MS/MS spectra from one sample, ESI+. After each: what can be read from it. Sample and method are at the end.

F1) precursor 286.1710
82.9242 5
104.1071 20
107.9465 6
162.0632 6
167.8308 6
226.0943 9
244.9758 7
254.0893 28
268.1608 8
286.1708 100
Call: Neutral losses: H2O to 268.1608. Eluted at 1.7 min.

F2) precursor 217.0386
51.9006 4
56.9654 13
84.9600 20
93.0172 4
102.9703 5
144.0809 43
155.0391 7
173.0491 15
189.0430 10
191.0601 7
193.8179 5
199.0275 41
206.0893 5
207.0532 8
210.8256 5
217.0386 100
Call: Neutral losses: H2O to 199.0275, CO to 189.0430, CO2 to 173.0491. Eluted at 1.7 min.

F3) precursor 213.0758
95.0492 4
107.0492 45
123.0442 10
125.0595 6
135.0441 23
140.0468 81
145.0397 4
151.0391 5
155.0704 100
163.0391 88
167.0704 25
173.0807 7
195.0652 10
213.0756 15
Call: Likely Danielone, COc1cc(C(=O)CO)cc(OC)c1O (C10H12O5, [M+H]+). Class: Organooxygen compounds. Eluted at 1.7 min.
Peak formulas, by exact mass: 213.0756: C10H13O5+ (precursor) | 195.0652: C10H11O4+ (loss of H2O) | 167.0704: C9H11O3+ (loss of CH2O2) | 163.0391: C9H7O3+ (loss of CH6O2) | 155.0704: C8H11O3+ (loss of C2H2O2) | 151.0391: C8H7O3+ (loss of C2H6O2) | 140.0468: C7H8O3+• | 135.0441: C8H7O2+ methylenedioxybenzyl or methoxybenzoyl | 125.0595: C7H9O2+ (loss of C3H4O3) | 123.0442: C7H7O2+ (loss of C3H6O3) | 107.0492: C7H7O+ | 95.0492: C6H7O+
Structure candidates for C10H12O5 [M+H]+, most likely first: 0.75 Danielone, COc1cc(C(=O)CO)cc(OC)c1O | 0.25 something else

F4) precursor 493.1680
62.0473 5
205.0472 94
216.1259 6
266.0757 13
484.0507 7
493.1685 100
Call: Ion C22H30NaO11+, likely [M+Na]+ of C22H30O11; structure open. This scan alone may not settle the call. Eluted at 1.8 min.
Peak formulas, by exact mass: 493.1685: C22H30NaO11+ (precursor) | 266.0757: C11H15NaO6+• | 205.0472: C9H10NaO4+
Structure candidates for C22H30O11 [M+Na]+, most likely first: 0.15 COc1cc(C(O)C(CO)Oc2c(OC)cc(C(O)C(O)CO)cc2OC)cc(OC)c1O (in silico) | 0.85 something else

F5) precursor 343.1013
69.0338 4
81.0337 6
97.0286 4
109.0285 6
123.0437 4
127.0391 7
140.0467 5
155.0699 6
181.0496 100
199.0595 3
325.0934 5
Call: [M+H-H2O]+ of C15H20O10; a weak lead is COc1cc(C(=O)OCC2OC(O)C(O)C(O)C2O)cc(OC)c1O or something close to it. Class: Tannins. Eluted at 1.8 min.
Peak formulas, by exact mass: 325.0934: C15H17O8+ (loss of H2O) | 181.0496: C9H9O4+ | 155.0699: C8H11O3+ | 127.0391: C6H7O3+ | 109.0285: C6H5O2+ | 97.0286: C5H5O2+ | 81.0337: C5H5O+
Structure candidates for C15H20O10 [M+H-H2O]+, most likely first: 0.59 COc1cc(C(=O)OCC2OC(O)C(O)C(O)C2O)cc(OC)c1O | 0.05 Benzoic acid + 1O, 2MeO, O-Hex, COc1cc(C(=O)OC2OC(CO)C(O)C(O)C2O)cc(OC)c1O | 0.36 something else

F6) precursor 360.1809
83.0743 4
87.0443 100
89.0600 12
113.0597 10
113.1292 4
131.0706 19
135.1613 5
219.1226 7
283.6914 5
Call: Formula candidates: C20H26NO5+ 0.87. If C20H26NO5+: fragments: 219.1226 C10H19O5+, 131.0706 C6H11O3+, 113.0597 C6H9O2+, 87.0443 C4H7O2+. Eluted at 1.8 min.

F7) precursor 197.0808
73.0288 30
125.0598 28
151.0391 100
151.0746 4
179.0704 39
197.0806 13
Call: [M+H]+ of C10H12O4; best candidate, uncertain: beta-Hydroxypropiovanillone, COc1cc(C(=O)CCO)ccc1O. Class: Organooxygen compounds. Eluted at 1.9 min.
Peak formulas, by exact mass: 197.0806: C10H13O4+ (precursor) | 179.0704: C10H11O3+ (loss of H2O) | 151.0746: C9H11O2+ (loss of CH2O2) | 151.0391: C8H7O3+ (loss of C2H6O) | 125.0598: C7H9O2+ (loss of C3H4O2) | 73.0288: C3H5O2+
Structure candidates for C10H12O4 [M+H]+, most likely first: 0.58 beta-Hydroxypropiovanillone, COc1cc(C(=O)CCO)ccc1O | 0.03 3-hydroxy-1-(3-hydroxy-4-methoxyphenyl)propan-1-one, COc1ccc(C(=O)CCO)cc1O | 0.39 something else

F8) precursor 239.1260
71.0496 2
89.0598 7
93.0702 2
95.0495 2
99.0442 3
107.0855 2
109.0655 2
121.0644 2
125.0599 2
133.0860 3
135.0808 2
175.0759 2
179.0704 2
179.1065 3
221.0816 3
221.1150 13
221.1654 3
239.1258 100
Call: Ion C11H20NaO4+, likely [M+Na]+ of C11H20O4; structure open. This scan alone may not settle the call. Eluted at 1.9 min.
Peak formulas, by exact mass: 239.1258: C11H20NaO4+ (precursor) | 221.1150: C11H18NaO3+ (loss of H2O) | 179.1065: C11H15O2+ (loss of H5NaO2) | 135.0808: C9H11O+ | 133.0860: C6H13O3+ | 125.0599: C7H9O2+ | 121.0644: C8H9O+ | 109.0655: C7H9O+ | 107.0855: C8H11+ | 99.0442: C5H7O2+ | 95.0495: C6H7O+ | 93.0702: C7H9+ | 89.0598: C4H9O2+ | 71.0496: C4H7O+

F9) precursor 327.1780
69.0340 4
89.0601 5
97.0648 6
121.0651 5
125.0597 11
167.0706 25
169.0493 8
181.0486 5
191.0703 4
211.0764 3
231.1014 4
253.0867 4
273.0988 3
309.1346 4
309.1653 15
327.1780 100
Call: Best ion formula, uncertain: C15H28NaO6+. This scan alone may not settle the call. Eluted at 1.9 min.
Peak formulas, by exact mass: 327.1780: C15H28NaO6+ (precursor) | 169.0493: C8H9O4+ | 167.0706: C9H11O3+ | 125.0597: C7H9O2+ | 121.0651: C8H9O+ | 97.0648: C6H9O+ | 89.0601: C4H9O2+ | 69.0340: C4H5O+

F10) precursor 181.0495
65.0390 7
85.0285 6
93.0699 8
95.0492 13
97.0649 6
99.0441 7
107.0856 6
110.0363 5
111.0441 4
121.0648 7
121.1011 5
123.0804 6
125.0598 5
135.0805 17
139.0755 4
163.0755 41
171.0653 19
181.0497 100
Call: The ion is C9H9O4+. Eluted at 1.9 min.

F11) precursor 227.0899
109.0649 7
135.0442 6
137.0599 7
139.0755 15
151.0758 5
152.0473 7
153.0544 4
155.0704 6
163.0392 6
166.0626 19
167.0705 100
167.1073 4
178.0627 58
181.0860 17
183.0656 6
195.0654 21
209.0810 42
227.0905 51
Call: Fragments with one fitting formula: 155.0704 C8H11O3+, 151.0758 C9H11O2+, 109.0649 C7H9O+. Eluted at 1.9 min.

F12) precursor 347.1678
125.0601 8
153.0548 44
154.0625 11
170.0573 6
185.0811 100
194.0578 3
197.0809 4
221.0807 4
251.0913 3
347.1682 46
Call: Fragments with one fitting formula: 153.0548 C8H9O3+, 125.0601 C7H9O2+. Formula candidates: C14H28NaO8+ 0.36. Eluted at 2.0 min.

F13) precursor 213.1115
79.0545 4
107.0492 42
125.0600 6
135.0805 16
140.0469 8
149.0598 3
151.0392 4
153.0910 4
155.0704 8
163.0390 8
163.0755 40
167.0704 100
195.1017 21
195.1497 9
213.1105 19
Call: [M+H]+ of C11H16O4; best candidate, uncertain: 4-(3-hydroxypropyl)-2,6-dimethoxyphenol, COc1cc(CCCO)cc(OC)c1O. Class: Phenols. Eluted at 2.0 min.
Peak formulas, by exact mass: 213.1105: C11H17O4+ (precursor) | 195.1017: C11H15O3+ (loss of H2O) | 167.0704: C9H11O3+ (loss of C2H6O) | 163.0755: C10H11O2+ (loss of CH6O2) | 155.0704: C8H11O3+ (loss of C3H6O) | 153.0910: C9H13O2+ (loss of C2H4O2) | 135.0805: C9H11O+ (loss of C2H6O3) | 125.0600: C7H9O2+ (loss of C4H8O2) | 107.0492: C7H7O+
Structure candidates for C11H16O4 [M+H]+, most likely first: 0.66 4-(3-hydroxypropyl)-2,6-dimethoxyphenol, COc1cc(CCCO)cc(OC)c1O | 0.34 something else

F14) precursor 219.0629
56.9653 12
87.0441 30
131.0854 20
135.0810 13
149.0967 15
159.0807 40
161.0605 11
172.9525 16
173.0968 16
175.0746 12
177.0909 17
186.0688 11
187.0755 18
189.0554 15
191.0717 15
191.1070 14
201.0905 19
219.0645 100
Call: The ion is C10H12NaO4+. Another ion of the same compound would help confirm this. Eluted at 2.0 min.

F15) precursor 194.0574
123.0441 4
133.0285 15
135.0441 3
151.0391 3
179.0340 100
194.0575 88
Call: Reads as calcium adduct ion (CaC4H14N2O4+). Eluted at 2.0 min.

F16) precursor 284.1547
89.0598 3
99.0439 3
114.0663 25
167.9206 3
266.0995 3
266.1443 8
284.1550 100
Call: Neutral losses: H2O to 266.1443. Fragments with one fitting formula: 114.0663 C4H8N3O+, 89.0598 C4H9O2+. Eluted at 2.0 min.

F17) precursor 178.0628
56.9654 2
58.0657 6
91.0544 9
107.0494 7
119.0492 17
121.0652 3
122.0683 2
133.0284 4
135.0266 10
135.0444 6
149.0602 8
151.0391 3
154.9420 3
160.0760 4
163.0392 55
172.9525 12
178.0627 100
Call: Reads as calcium adduct ion (CaC4H14N2O3+). Eluted at 2.0 min.

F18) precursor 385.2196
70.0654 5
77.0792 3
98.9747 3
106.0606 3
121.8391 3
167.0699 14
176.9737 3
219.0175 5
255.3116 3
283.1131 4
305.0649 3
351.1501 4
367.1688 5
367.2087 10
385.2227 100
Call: Neutral losses: H2O to 367.2087. Fragments with one fitting formula: 70.0654 C4H8N+. Eluted at 2.1 min.

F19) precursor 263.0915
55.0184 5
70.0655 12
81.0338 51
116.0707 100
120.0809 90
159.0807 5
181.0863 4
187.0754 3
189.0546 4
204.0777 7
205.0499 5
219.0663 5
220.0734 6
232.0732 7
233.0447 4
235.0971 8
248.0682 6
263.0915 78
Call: Fragments with one fitting formula: 120.0809 C8H10N+, 116.0707 C5H10NO2+, 81.0338 C5H5O+, 70.0655 C4H8N+, 55.0184 C3H3O+. Eluted at 2.1 min.

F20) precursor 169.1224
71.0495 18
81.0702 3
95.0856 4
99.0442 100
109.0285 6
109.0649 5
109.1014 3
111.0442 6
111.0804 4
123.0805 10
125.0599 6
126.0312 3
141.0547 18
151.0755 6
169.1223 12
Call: Ion C10H17O2+, likely [M+H]+ of C10H16O2; structure open. Eluted at 2.1 min.
Peak formulas, by exact mass: 169.1223: C10H17O2+ (precursor) | 125.0599: C7H9O2+ (loss of C3H8) | 123.0805: C8H11O+ (loss of C2H6O) | 111.0804: C7H11O+ (loss of C3H6O) | 111.0442: C6H7O2+ (loss of C4H10) | 109.0649: C7H9O+ (loss of C3H8O) | 99.0442: C5H7O2+ (loss of C5H10) | 95.0856: C7H11+ (loss of C3H6O2) | 71.0495: C4H7O+ (loss of C6H10O)

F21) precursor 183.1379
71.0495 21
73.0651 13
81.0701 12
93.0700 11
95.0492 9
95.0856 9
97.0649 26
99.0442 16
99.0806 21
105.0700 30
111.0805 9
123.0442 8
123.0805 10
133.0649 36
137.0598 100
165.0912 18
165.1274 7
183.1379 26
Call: Ion C11H19O2+, likely [M+H]+ of C11H18O2; structure open. Eluted at 2.2 min.

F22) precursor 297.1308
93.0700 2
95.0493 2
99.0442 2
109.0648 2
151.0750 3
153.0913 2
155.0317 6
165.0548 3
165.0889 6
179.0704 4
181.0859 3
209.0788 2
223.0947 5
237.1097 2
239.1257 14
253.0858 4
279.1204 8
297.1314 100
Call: Ion C13H22NaO6+, likely [M+Na]+ of C13H22O6; structure open. Eluted at 2.2 min.
Peak formulas, by exact mass: 297.1314: C13H22NaO6+ (precursor) | 279.1204: C13H20NaO5+ (loss of H2O) | 239.1257: C11H20NaO4+ (loss of C2H2O2) | 237.1097: C11H18NaO4+ (loss of C2H4O2) | 223.0947: C10H16NaO4+ (loss of C3H6O2) | 209.0788: C9H14NaO4+ (loss of C4H8O2) | 181.0859: C10H13O3+ | 179.0704: C10H11O3+ | 165.0889: C8H14NaO2+ | 155.0317: C5H8NaO4+ | 153.0913: C9H13O2+ | 151.0750: C9H11O2+ | 109.0648: C7H9O+ | 99.0442: C5H7O2+ | 95.0493: C6H7O+ | 93.0700: C7H9+

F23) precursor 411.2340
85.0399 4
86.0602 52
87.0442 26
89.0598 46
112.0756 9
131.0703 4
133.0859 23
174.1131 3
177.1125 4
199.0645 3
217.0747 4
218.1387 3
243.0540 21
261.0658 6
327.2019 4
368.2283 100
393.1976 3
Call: Neutral losses: HNCO to 368.2283. Fragments with one fitting formula: 133.0859 C6H13O3+, 112.0756 C6H10NO+, 89.0598 C4H9O2+, 87.0442 C4H7O2+, 86.0602 C4H8NO+. Formula candidates: C17H35N2O9+ 0.45. Eluted at 2.2 min.

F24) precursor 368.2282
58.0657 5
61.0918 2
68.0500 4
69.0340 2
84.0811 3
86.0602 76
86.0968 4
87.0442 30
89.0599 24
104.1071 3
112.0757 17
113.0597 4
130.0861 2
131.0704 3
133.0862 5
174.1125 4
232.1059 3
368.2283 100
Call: Best ion formula, uncertain: C16H34NO8+. Eluted at 2.2 min.
Peak formulas, by exact mass: 368.2283: C16H34NO8+ (precursor) | 174.1125: C8H16NO3+ | 133.0862: C6H13O3+ | 131.0704: C6H11O3+ | 113.0597: C6H9O2+ | 112.0757: C6H10NO+ | 89.0599: C4H9O2+ | 87.0442: C4H7O2+ | 86.0968: C5H12N+ | 86.0602: C4H8NO+ | 68.0500: C4H6N+ | 58.0657: C3H8N+
Structure candidates for C16H33NO8 [M+H]+, most likely first: 0.23 NCCCC(=O)OCCOCCOCCOCCOCCOCCO | 0.05 CC(=O)NCCOCCOCCOCCOCCOCCOCCO (in silico) | 0.72 something else

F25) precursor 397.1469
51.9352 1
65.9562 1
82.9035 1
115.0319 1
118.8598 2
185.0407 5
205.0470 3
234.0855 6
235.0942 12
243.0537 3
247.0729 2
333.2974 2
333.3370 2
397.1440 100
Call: Neutral losses: C6H10O5 to 235.0942. Eluted at 2.2 min.

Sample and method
Species: Homo sapiens
MS platform: Q Exactive
Sample: clinical group: Staphylococcus aureus device infection; time: day 19; treatment: bacteriophage therapy with antibiotics; extract: methanol-water (4:1); material: saliva swab; method: C18 reverse phase, positive ESI, Q Exactive
Project: Bacteriophage
